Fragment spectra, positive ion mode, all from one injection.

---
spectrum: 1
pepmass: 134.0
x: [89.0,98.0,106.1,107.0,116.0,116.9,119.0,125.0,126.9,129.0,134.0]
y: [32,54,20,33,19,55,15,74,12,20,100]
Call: Likely inorganic or metal-containing ion. Estimated probability 0.80. Observed at 1.0 min.

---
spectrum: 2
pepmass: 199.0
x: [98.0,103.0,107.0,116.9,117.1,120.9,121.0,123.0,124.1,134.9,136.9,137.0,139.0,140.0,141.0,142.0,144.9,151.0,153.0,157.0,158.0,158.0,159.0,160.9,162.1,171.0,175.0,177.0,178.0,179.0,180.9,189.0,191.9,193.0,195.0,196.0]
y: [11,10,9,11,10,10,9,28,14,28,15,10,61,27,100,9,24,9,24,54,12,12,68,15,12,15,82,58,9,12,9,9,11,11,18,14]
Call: Likely inorganic or metal-containing ion. Estimated probability 0.80. Observed at 1.0 min.

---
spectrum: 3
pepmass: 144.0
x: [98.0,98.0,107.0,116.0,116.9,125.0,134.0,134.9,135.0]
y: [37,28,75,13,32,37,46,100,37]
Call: Likely inorganic or metal-containing ion. A better scan would help confirm this. Estimated probability 0.64. Observed at 1.0 min.

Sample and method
Source: Homo sapiens
MS platform: maXis
Material: sputum
Extract: ethyl acetate then methanol
Clinical group: cystic fibrosis
Method: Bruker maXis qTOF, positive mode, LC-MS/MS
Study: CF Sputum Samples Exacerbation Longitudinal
Keywords: cystic fibrosis, sputum
